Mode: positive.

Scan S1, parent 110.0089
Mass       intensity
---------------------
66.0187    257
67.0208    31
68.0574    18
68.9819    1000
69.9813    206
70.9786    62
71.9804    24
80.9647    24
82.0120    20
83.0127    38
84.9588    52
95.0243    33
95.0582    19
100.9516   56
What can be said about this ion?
Reads as inorganic or metal-containing ion. Elutes at 61 s.

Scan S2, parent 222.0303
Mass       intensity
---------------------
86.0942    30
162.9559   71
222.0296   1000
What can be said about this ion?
Mass differences fit C3H9N to 162.9559. C5H14KNO4P+; most likely C5H14NO4P as [M+K]+. No structure assigned. Elutes at 74 s.
Possible structures for C5H14NO4P [M+K]+ (probability): Phosphocholine, C[N+](C)(C)CCOP(=O)([O-])O 32% | not listed 68%

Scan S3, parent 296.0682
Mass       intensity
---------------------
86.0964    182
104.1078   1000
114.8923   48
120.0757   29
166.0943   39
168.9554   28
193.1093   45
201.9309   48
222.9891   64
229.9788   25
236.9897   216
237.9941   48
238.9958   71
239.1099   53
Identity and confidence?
Likely Glycero-3-phosphocholine, C[N+](C)(C)CCOP(=O)([O-])OCC(O)CO (C8H20NO6P, [M+K]+). Class: Glycerophospholipids. This scan alone may not settle the call. Elutes at 76 s.
Possible structures for C8H20NO6P [M+K]+ (probability): Glycero-3-phosphocholine, C[N+](C)(C)CCOP(=O)([O-])OCC(O)CO 80% | not listed 20%

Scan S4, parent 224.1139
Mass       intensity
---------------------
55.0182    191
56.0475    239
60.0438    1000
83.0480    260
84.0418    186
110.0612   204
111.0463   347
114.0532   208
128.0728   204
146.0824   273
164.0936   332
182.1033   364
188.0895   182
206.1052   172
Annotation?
Mass differences fit C2H2O to 182.1033. Composition C8H18NO6+; not identified further. This scan alone may not settle the call. Elutes at 86 s.

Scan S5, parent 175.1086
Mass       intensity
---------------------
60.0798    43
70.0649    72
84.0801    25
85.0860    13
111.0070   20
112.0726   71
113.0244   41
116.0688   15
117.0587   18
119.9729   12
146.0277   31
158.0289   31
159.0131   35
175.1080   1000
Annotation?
C7H15N2O3+; most likely C7H14N2O3 as [M+H]+. No structure assigned. Elutes at 88 s.

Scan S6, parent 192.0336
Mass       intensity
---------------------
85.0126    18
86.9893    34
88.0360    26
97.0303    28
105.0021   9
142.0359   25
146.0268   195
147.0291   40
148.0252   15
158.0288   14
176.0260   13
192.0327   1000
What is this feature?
Mass differences fit CH2O2 to 146.0268. [M+H]+ of C6H9NO4S; best candidate, uncertain: 2-methyl-1,3-thiazolidine-2,4-dicarboxylic acid, CC1(C(=O)O)NC(C(=O)O)CS1. Class: Carboxylic acids and derivatives. This scan alone may not settle the call. Elutes at 90 s.
Possible structures for C6H9NO4S [M+H]+ (probability): 2-methyl-1,3-thiazolidine-2,4-dicarboxylic acid, CC1(C(=O)O)NC(C(=O)O)CS1 55% | 2-(carboxymethyl)-1,3-thiazolidine-4-carboxylic acid, O=C(O)CC1NC(C(=O)O)CS1 6% | thiomorpholine-3,5-dicarboxylic acid, O=C(O)C1CSCC(C(=O)O)N1 5% | thiomorpholine-2,5-dicarboxylic acid, O=C(O)C1CSC(C(=O)O)CN1 5% | 2-methyl-1,3-thiazolidine-2,5-dicarboxylic acid, CC1(C(=O)O)NCC(C(=O)O)S1 3% | not listed 26%

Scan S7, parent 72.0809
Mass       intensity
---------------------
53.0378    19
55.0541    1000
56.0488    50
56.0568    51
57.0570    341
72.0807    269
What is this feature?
Mass differences fit NH3 to 55.0541. C4H10N+; most likely C4H9N as [M+H]+. No structure assigned. This scan alone may not settle the call. Elutes at 90 s.
Possible structures (probability): Pyrrolidine, C1CCNC1 as [M+H]+ 38% | 1-amino-2-methylpropan-2-ol, CC(C)(O)CN as [M+H-H2O]+ 5% | not listed 57%

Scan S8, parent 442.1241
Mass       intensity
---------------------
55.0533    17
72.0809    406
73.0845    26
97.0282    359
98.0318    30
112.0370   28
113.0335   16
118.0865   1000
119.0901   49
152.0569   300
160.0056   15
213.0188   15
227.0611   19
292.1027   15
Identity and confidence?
Small ions: 118.0865 C5H12NO2+, 72.0809 C4H10N+. Elutes at 91 s.

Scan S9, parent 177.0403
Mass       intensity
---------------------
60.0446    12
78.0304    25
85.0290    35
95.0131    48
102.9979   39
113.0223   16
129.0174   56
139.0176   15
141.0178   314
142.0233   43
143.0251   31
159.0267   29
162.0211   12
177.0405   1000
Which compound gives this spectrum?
Mass differences fit 2 H2O to 141.0178. Likely Ascorbic acid, O=C1OC(C(O)CO)C(O)=C1O (C6H8O6, [M+H]+). Class: Dihydrofurans. This scan alone may not settle the call. Elutes at 91 s.
Possible structures for C6H8O6 [M+H]+ (probability): Ascorbic acid, O=C1OC(C(O)CO)C(O)=C1O 79% | 3,4,5-trihydroxy-2-(hydroxymethyl)-2,3-dihydropyran-6-one, O=C1OC(CO)C(O)C(O)=C1O 3% | not listed 18%

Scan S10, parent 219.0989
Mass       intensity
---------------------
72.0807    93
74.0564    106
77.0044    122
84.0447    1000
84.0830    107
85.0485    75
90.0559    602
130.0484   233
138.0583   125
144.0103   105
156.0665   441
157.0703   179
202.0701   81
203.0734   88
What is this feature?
Mass differences fit C5H7NO3 to 90.0559. Small ions: 156.0665 C7H10NO3+, 90.0559 C3H8NO2+, 84.0447 C4H6NO+, 72.0807 C4H10N+. Candidate ion formulas, none certain: C8H15N2O5+ (43% of fragment height). The first would be C8H14N2O5 as [M+H]+. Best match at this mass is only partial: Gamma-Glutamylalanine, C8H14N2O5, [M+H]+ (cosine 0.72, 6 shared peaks). Elutes at 94 s.

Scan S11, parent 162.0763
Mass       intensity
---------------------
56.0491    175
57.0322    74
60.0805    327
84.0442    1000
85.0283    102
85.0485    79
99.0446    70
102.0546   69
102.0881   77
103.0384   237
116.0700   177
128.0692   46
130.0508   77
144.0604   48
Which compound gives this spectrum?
Mass differences fit CH2O2 to 116.0700. [M+H]+ of C6H11NO4; best candidate, uncertain: Glutamic acid gamma methyl ester, COC(=O)CCC(N)C(=O)O. Class: Carboxylic acids and derivatives. Elutes at 96 s.
Possible structures for C6H11NO4 [M+H]+ (probability): Glutamic acid gamma methyl ester, COC(=O)CCC(N)C(=O)O 67% | methyl glutamate, COC(=O)C(N)CCC(=O)O 3% | not listed 30%

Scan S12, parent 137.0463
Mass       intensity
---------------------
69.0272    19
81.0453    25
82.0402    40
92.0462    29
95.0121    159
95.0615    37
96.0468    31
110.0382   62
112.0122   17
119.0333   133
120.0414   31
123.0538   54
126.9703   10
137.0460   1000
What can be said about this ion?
C5H5N4O+; most likely C5H4N4O as [M+H]+. No structure assigned. Elutes at 106 s.

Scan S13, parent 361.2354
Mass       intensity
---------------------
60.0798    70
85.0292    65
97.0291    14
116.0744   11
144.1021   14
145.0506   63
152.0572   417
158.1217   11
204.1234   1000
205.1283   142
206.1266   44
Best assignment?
Small ions: 85.0292 C4H5O2+, 60.0798 C3H10N+. Elutes at 115 s.

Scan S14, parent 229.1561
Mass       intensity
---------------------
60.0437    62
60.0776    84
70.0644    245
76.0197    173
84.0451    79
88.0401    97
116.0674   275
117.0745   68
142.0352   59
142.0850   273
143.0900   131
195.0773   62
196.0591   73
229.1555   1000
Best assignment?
Composition C11H21N2O3+; not identified further. Possibly formed in the source. Elutes at 123 s.

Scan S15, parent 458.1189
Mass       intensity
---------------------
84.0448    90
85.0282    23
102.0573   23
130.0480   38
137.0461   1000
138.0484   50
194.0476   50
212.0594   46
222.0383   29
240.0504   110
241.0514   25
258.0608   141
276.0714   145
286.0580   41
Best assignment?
C16H20N5O11+; most likely C16H19N5O11 as [M+H]+. No structure assigned. Elutes at 138 s.

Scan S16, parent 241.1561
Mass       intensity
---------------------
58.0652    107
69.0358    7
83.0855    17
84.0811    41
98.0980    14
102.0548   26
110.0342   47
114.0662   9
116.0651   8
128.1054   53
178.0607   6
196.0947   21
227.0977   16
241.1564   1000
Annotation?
Tentative composition C12H21N2O3+. This scan alone may not settle the call. Elutes at 141 s.

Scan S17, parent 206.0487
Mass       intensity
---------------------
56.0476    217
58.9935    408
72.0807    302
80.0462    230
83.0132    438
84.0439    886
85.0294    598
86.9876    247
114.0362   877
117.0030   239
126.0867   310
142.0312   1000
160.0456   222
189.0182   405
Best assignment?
Mass differences fit CH2O2 + H2O to 142.0312. Composition C7H12NO4S+; not identified further. This scan alone may not settle the call. Elutes at 143 s.

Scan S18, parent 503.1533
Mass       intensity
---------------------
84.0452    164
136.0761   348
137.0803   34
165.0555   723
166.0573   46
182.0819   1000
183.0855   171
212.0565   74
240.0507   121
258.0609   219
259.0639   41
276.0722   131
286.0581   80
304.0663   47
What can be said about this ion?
Tentative composition C20H27N2O13+. Elutes at 147 s.
Possible structures for C20H26N2O13 [M+H]+ (probability): O=C(O)CCC(NC(=O)C(O)C(O)C(O)C(O)C(=O)O)C(=O)NC(Cc1ccc(O)cc1)C(=O)O (in silico) 13% | not listed 87%

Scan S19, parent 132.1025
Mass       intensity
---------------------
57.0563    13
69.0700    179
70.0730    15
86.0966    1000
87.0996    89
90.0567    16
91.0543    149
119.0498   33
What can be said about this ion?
Mass differences fit CH2O2 to 86.0966. [M+H]+ of C6H13NO2; a weak lead is Leucine, CC(C)CC(N)C(=O)O or something close to it. Class: Carboxylic acids and derivatives. Elutes at 147 s.
Possible structures for C6H13NO2 [M+H]+ (probability): Leucine, CC(C)CC(N)C(=O)O 53% | Isoleucine, CCC(C)C(N)C(=O)O 5% | not listed 42%

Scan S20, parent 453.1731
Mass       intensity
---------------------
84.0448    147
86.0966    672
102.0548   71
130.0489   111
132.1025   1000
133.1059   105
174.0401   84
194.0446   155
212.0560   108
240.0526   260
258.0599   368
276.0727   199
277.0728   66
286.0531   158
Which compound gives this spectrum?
Tentative composition C17H29N2O12+. Class: Carboxylic acids and derivatives. Elutes at 148 s.

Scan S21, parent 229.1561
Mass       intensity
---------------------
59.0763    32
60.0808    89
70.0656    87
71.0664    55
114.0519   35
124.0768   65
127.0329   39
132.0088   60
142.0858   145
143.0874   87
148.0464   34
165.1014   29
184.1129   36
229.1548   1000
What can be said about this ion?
Tentative composition C11H21N2O3+. Elutes at 167 s.

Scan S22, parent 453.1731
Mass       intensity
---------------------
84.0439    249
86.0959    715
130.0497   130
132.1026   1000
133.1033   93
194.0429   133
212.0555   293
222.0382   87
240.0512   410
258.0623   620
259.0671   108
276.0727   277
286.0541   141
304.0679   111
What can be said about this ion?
Tentative composition C17H29N2O12+. Class: Carboxylic acids and derivatives. Elutes at 179 s.

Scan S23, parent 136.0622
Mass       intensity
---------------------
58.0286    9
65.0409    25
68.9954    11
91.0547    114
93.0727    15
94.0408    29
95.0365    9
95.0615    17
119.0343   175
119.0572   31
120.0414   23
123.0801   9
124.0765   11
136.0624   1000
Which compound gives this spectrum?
Mass differences fit NH3 to 119.0343. Composition C5H6N5+; not identified further. This scan alone may not settle the call. Elutes at 186 s.

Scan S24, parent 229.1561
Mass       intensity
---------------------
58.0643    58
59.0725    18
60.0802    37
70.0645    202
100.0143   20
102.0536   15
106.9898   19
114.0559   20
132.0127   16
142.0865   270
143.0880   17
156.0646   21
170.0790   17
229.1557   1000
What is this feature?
[M]+ of C11H21N2O3; best candidate, uncertain: Tmap, CC(C(=O)N1CCCC1C(=O)[O-])[N+](C)(C)C. Class: Carboxylic acids and derivatives. Elutes at 197 s.
Possible structures for C11H20N2O3 [M]+ (probability): Tmap, CC(C(=O)N1CCCC1C(=O)[O-])[N+](C)(C)C 68% | not listed 32%

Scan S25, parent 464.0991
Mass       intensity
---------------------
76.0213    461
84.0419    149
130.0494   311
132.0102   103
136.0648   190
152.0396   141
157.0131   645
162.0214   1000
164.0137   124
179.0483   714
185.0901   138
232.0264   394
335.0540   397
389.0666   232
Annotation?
Mass differences fit C2H5NO2 to 389.0666, C5H7NO3 to 335.0540. Elutes at 204 s.

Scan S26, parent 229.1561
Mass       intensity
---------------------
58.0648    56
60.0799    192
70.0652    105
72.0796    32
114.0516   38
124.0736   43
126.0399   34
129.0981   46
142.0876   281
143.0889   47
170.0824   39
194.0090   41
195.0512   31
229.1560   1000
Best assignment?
Mass differences fit C3H9N to 170.0824. C11H21N2O3+; most likely C11H20N2O3 as [M+H]+. No structure assigned. This scan alone may not settle the call. Elutes at 228 s.

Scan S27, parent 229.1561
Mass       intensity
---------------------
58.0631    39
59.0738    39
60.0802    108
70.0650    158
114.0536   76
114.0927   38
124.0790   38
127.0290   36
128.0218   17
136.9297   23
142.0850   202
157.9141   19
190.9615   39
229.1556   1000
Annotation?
Tentative composition C11H21N2O3+. The call may need more than this one scan. Elutes at 258 s.

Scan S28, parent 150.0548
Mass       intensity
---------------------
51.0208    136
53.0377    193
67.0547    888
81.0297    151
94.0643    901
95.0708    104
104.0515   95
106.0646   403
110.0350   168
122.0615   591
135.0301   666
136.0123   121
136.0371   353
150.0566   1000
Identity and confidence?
Mass differences fit CO2 to 106.0646. Tentative composition C8H8NO2+. This scan alone may not settle the call. Elutes at 282 s.

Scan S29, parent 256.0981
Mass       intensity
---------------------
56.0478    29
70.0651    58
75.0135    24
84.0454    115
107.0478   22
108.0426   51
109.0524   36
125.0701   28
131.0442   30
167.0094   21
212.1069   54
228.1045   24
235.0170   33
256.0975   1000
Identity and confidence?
Mass differences fit CO2 to 212.1069. C15H14NO3+; most likely C15H13NO3 as [M+H]+. No structure assigned. Elutes at 290 s.

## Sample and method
Sample origin: Homo sapiens
Instrument: 6545 Q-TOF LC/MS
Preparation in this study: 5 million A549 cells extracted with cold methanol/water, lyophilized, redissolved in acetonitrile/water; Agilent 1290 UHPLC with Poroshell 120 SB-C18 column, Agilent 6545 Q-TOF.
Material: lung cancer cell lysate
Strain: A549
Study: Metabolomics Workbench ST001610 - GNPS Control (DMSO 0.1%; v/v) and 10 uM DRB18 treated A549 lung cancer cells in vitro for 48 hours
